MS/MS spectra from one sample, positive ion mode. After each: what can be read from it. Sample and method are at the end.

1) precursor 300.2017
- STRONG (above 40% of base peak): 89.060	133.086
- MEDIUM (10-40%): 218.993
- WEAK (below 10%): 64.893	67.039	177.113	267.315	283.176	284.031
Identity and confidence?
Likely Hexaethylene glycol, OCCOCCOCCOCCOCCOCCO (C12H26O7, [M+NH4]+). Likely class: Organooxygen compounds. Observed at 2.1 min.
Structure candidates for C12H26O7 [M+NH4]+, most likely first: Hexaethylene glycol, OCCOCCOCCOCCOCCOCCO: 0.86; not listed: 0.14
Fragment ions: 89.060: C4H9O2+; 133.086: C6H13O3+ (loss of C6H17NO4); 283.176: C12H27O7+ (loss of NH3)

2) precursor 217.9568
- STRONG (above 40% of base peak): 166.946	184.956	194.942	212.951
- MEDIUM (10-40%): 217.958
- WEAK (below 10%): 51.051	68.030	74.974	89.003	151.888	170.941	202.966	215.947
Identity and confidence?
Reads as inorganic or metal-containing ion. Observed at 1.3 min.

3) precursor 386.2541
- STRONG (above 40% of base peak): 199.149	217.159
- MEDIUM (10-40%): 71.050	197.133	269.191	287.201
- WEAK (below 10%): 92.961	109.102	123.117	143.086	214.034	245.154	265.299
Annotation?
Likely formula C20H32O6 ([M+NH4]+, ion C20H36NO6+). Observed at 7.1 min.
Fragment ions: 71.050: C4H7O+; 109.102: C8H13+; 123.117: C9H15+; 143.086: C11H11+; 197.133: C15H17+ (loss of C5H19NO6); 199.149: C15H19+ (loss of C5H17NO6); 269.191: C19H25O+ (loss of CH11NO5); 287.201: C19H27O2+ (loss of CH9NO4)

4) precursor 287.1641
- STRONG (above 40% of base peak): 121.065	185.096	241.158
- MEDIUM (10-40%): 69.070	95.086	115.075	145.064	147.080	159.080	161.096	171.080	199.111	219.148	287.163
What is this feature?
Likely formula C18H22O3 ([M+H]+, ion C18H23O3+). Observed at 7.5 min.
Fragment ions: 69.070: C5H9+; 95.086: C7H11+ (loss of C11H12O3); 115.075: C6H11O2+ (loss of C12H12O); 121.065: C8H9O+ (loss of C10H14O2); 145.064: C10H9O+ (loss of C8H14O2); 147.080: C10H11O+ (loss of C8H12O2); 159.080: C11H11O+ (loss of C7H12O2); 161.096: C11H13O+ (loss of C7H10O2); 171.080: C12H11O+ (loss of C6H12O2); 185.096: C13H13O+ (loss of C5H10O2); 199.111: C14H15O+ (loss of C4H8O2); 241.158: C17H21O+ (loss of CH2O2); 287.163: precursor

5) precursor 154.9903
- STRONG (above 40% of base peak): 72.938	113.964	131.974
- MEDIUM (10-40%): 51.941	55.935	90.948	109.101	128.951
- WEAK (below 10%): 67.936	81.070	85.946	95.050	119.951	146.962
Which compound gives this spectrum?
Reads as inorganic or metal-containing ion. Observed at 8.4 min.

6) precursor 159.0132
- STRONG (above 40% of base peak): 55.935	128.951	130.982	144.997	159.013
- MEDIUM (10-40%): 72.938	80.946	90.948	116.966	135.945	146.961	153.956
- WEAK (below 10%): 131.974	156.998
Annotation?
Reads as inorganic or metal-containing ion. Observed at 0.7 min.

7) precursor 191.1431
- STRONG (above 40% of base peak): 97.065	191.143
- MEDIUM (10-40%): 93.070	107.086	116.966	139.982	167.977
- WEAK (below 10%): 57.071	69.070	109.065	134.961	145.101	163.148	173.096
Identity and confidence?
Ion formula probably C13H19O+. Observed at 8.5 min.
Fragment ions: 57.071: C4H9+ (loss of C9H10O); 69.070: C5H9+ (loss of C8H10O); 93.070: C7H9+ (loss of C6H10O); 97.065: C6H9O+ (loss of C7H10); 107.086: C8H11+ (loss of C5H8O); 109.065: C7H9O+ (loss of C6H10); 145.101: C11H13+ (loss of C2H6O); 163.148: C12H19+ (loss of CO); 191.143: precursor

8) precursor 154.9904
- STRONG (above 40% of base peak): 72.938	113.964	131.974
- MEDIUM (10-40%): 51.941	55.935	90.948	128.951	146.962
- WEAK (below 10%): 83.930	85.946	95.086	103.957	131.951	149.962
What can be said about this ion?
Reads as inorganic or metal-containing ion. Observed at 7.0 min.

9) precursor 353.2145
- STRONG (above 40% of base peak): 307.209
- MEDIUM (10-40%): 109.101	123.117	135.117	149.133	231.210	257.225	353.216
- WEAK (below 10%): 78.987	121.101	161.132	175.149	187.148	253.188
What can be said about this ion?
Likely formula C20H32O3S ([M+H]+, ion C20H33O3S+). Observed at 8.3 min.
Fragment ions: 109.101: C8H13+; 121.101: C9H13+; 123.117: C9H15+; 135.117: C10H15+; 149.133: C11H17+; 161.132: C12H17+ (loss of C8H16O3S); 175.149: C13H19+ (loss of C7H14O3S); 187.148: C14H19+ (loss of C6H14O3S); 307.209: C19H31OS+ (loss of CH2O2); 353.216: precursor

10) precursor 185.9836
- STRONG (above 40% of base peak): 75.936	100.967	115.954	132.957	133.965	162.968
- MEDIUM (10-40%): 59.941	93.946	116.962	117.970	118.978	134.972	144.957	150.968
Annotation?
Reads as inorganic or metal-containing ion. Observed at 0.5 min.

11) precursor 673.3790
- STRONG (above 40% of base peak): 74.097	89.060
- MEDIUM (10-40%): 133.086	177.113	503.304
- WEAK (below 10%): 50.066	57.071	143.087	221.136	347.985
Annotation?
Small ions: 133.086 C6H13O3+, 89.060 C4H9O2+, 74.097 C4H12N+. Observed at 3.8 min.

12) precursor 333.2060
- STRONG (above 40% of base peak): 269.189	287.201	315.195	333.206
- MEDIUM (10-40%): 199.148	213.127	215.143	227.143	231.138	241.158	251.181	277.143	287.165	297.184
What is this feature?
Likely formula C20H28O4 ([M+H]+, ion C20H29O4+). Observed at 6.0 min.
Structure candidates for C20H28O4 [M+H]+, most likely first: CC(C)(O)c1ccc2c(c1)C(O)CC1C(C)(C(=O)O)CCCC21C: 0.22; C=CC1(C)CCC2=C(C(=O)CC3C(C)(C(=O)O)CCCC23C)C1O: 0.08; not listed: 0.70
Fragment ions: 199.148: C15H19+ (loss of C5H10O4); 213.127: C15H17O+ (loss of C5H12O3); 215.143: C15H19O+ (loss of C5H10O3); 227.143: C16H19O+ (loss of C4H10O3); 231.138: C15H19O2+ (loss of C5H10O2); 241.158: C17H21O+ (loss of C3H8O3); 251.181: C19H23+ (loss of CH6O4); 277.143: C16H21O4+ (loss of C4H8); 287.165: C18H23O3+ (loss of C2H6O); 287.201: C19H27O2+ (loss of CH2O2); 315.195: C20H27O3+ (loss of H2O); 333.206: precursor

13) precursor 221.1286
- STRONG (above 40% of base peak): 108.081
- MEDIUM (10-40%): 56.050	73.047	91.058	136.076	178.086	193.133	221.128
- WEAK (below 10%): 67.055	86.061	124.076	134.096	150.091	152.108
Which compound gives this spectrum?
Likely formula C12H16N2O2 ([M+H]+, ion C12H17N2O2+). Observed at 3.0 min.
Fragment ions: 56.050: C3H6N+ (loss of C9H11NO2); 86.061: C4H8NO+ (loss of C8H9NO); 108.081: C7H10N+ (loss of C5H7NO2); 124.076: C7H10NO+ (loss of C5H7NO); 136.076: C8H10NO+ (loss of C4H7NO); 150.091: C9H12NO+ (loss of C3H5NO); 178.086: C10H12NO2+ (loss of C2H5N); 221.128: precursor

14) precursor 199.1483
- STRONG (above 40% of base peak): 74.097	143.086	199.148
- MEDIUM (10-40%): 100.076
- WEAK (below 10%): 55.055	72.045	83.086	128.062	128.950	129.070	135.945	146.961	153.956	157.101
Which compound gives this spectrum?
Ion formula probably C15H19+. Observed at 8.5 min.

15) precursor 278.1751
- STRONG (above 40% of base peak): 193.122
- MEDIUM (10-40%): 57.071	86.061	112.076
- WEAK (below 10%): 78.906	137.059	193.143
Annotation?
Likely formula C16H23NO3 ([M+H]+, ion C16H24NO3+). Observed at 7.7 min.
Fragment ions: 57.071: C4H9+; 86.061: C4H8NO+ (loss of C12H16O2); 112.076: C6H10NO+ (loss of C10H14O2); 137.059: C8H9O2+ (loss of C8H15NO); 193.122: C12H17O2+ (loss of C4H7NO)

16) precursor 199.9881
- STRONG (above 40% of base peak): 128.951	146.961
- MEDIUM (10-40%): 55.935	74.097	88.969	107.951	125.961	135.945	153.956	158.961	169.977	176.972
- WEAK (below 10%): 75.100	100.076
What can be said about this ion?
Reads as inorganic or metal-containing ion. Observed at 6.5 min.

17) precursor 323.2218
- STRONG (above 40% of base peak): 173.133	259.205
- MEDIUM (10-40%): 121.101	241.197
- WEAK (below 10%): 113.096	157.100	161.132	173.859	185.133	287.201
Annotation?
Likely formula C19H30O4 ([M+H]+, ion C19H31O4+). Observed at 8.4 min.
Fragment ions: 113.096: C7H13O+; 121.101: C9H13+; 157.100: C12H13+ (loss of C7H18O4); 173.133: C13H17+ (loss of C6H14O4); 259.205: C18H27O+ (loss of CH2O2 + H2O); 287.201: C19H27O2+ (loss of 2 H2O)

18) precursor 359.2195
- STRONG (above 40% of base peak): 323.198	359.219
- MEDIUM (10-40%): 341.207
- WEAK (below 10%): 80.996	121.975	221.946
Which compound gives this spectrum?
Likely formula C20H32O4 ([M+Na]+, ion C20H32NaO4+). Observed at 8.3 min.
Fragment ions: 80.996: C2H2NaO2+; 359.219: precursor

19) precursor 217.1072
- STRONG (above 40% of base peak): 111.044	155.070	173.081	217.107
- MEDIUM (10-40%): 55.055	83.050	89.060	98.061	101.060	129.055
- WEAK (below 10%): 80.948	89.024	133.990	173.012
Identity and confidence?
Likely formula C10H16O5 ([M+H]+, ion C10H17O5+). Observed at 3.8 min.
Structure candidates, most likely first: Lactone G (AA-DEG), O=C1CCCCC(=O)OCCOCCO1 as [M+H]+: 0.30; bis(2-hydroxyethyl) hexanedioate, O=C(CCCCC(=O)OCCO)OCCO as [M+H-H2O]+: 0.17; not listed: 0.53
Fragment ions: 55.055: C4H7+ (loss of C6H10O5); 83.050: C5H7O+ (loss of C5H10O4); 89.024: C3H5O3+ (loss of C7H12O2); 89.060: C4H9O2+ (loss of C6H8O3); 101.060: C5H9O2+ (loss of C5H8O3); 111.044: C6H7O2+ (loss of C4H10O3); 129.055: C6H9O3+ (loss of C4H8O2); 155.070: C8H11O3+ (loss of C2H6O2); 173.081: C8H13O4+ (loss of C2H4O); 217.107: precursor

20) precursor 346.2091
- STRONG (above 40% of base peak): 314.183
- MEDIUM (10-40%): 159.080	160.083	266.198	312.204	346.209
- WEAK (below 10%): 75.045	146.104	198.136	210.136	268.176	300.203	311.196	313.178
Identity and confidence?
Neutral losses: CH4O to 314.183. Small ions: 75.045 C3H7O2+. Observed at 7.6 min.

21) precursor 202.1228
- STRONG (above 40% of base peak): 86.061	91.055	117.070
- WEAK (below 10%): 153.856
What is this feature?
Likely formula C13H15NO ([M+H]+, ion C13H16NO+). Observed at 5.3 min.
Fragment ions: 86.061: C4H8NO+ (loss of C9H8); 91.055: C7H7+ (loss of C6H9NO); 117.070: C9H9+ (loss of C4H7NO)

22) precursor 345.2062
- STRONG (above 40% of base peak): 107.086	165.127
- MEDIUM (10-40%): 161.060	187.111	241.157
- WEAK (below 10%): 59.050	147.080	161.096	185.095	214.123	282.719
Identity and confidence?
Likely formula C21H28O4 ([M+H]+, ion C21H29O4+). Observed at 7.4 min.
Fragment ions: 59.050: C3H7O+; 107.086: C8H11+; 147.080: C10H11O+ (loss of C11H18O3); 161.060: C10H9O2+ (loss of C11H20O2); 161.096: C11H13O+ (loss of C10H16O3); 165.127: C11H17O+ (loss of C10H12O3); 187.111: C13H15O+ (loss of C8H14O3)

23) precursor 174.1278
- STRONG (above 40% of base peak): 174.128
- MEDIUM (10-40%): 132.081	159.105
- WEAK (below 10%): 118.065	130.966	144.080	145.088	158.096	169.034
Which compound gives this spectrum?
[M+H]+ of C12H15N; probably 2,2,4-Trimethyl-1,2-dihydroquinoline, CC1=CC(C)(C)Nc2ccccc21 or a near isomer. Likely class: Quinolines and derivatives. Observed at 6.1 min.
Structure candidates for C12H15N [M+H]+, most likely first: 2,2,4-Trimethyl-1,2-dihydroquinoline, CC1=CC(C)(C)Nc2ccccc21: 0.47; not listed: 0.53
Fragment ions: 118.065: C8H8N+ (loss of C4H8); 132.081: C9H10N+ (loss of C3H6); 144.080: C10H10N+ (loss of C2H6); 145.088: C10H11N+•; 158.096: C11H12N+ (loss of CH4); 159.105: C11H13N+•; 174.128: precursor

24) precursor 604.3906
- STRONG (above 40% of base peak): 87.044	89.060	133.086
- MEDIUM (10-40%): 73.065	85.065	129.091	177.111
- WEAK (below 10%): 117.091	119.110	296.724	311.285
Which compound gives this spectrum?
Tentatively C=CCOCCOCCOCCOCCOCCOCCOCCOCCOCCOCCOCCOCCO (C27H54O13, [M+NH4]+). Likely class: Organooxygen compounds. Observed at 5.1 min.
Structure candidates for C27H54O13 [M+NH4]+, most likely first: C=CCOCCOCCOCCOCCOCCOCCOCCOCCOCCOCCOCCOCCO: 0.55; not listed: 0.45
Fragment ions: 73.065: C4H9O+; 85.065: C5H9O+; 87.044: C4H7O2+; 89.060: C4H9O2+; 117.091: C6H13O2+; 129.091: C7H13O2+; 133.086: C6H13O3+

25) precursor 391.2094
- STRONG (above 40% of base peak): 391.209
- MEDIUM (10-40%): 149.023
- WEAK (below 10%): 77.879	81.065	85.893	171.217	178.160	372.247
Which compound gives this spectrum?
Ion formula probably C20H32NaO6+. Observed at 7.1 min.

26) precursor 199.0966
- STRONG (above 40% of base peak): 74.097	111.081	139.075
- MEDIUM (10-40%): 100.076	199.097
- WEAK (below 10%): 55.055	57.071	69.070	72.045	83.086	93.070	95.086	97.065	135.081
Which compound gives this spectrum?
Likely formula C10H14O4 ([M+H]+, ion C10H15O4+). Observed at 4.4 min.
Fragment ions: 57.071: C4H9+ (loss of C6H6O4); 83.086: C6H11+ (loss of C4H4O4); 111.081: C7H11O+ (loss of C3H4O3); 139.075: C8H11O2+ (loss of C2H4O2); 199.097: precursor

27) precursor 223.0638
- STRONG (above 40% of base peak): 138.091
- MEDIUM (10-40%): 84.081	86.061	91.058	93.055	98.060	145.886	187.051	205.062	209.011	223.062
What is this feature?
Small ions: 93.055 C3H9O3+, 84.081 C5H10N+. Observed at 3.3 min.

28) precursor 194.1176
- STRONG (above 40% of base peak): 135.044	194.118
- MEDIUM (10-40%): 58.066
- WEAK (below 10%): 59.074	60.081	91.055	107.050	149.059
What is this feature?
Likely formula C11H16NO2 ([M]+, ion C11H16NO2+). Observed at 0.6 min.
Structure candidates for C11H16NO2 [M]+, most likely first: (4-carboxyphenyl)methyl-trimethylazanium, C[N+](C)(C)Cc1ccc(C(=O)O)cc1: 0.55; (3-carboxyphenyl)methyl-trimethylazanium, C[N+](C)(C)Cc1cccc(C(=O)O)c1: 0.06; not listed: 0.39
Fragment ions: 58.066: C3H8N+ (loss of C8H8O2); 107.050: C7H7O+ (loss of C4H9NO); 135.044: C8H7O2+ (loss of C3H9N); 194.118: precursor

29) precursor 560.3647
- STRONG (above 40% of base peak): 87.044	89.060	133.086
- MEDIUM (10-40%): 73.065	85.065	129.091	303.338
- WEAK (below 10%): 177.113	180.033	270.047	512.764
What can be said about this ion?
Tentatively C=CCOCCOCCOCCOCCOCCOCCOCCOCCOCCOCCOCCO (C25H50O12, [M+NH4]+). Likely class: Organooxygen compounds. Observed at 5.0 min.
Structure candidates for C25H50O12 [M+NH4]+, most likely first: C=CCOCCOCCOCCOCCOCCOCCOCCOCCOCCOCCOCCO: 0.60; not listed: 0.40
Fragment ions: 73.065: C4H9O+; 85.065: C5H9O+; 87.044: C4H7O2+; 89.060: C4H9O2+; 129.091: C7H13O2+; 133.086: C6H13O3+; 177.113: C8H17O4+

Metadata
Acquired on: Q Exactive HF
Study design: Comparison of three solid phase extraction sorbents (C18, HLB, PPL) for extracting dissolved organic matter from river water for non-targeted LC-MS/MS. Two water types (RH2O and aH2O) were extracted with each sorbent, alongside blanks and a QC mix.
This injection: run type: blank
Study: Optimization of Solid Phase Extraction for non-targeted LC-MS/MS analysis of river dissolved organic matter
Tags: DOM, River, Non-targeted metabolomics, SPE, LC-MS/MS
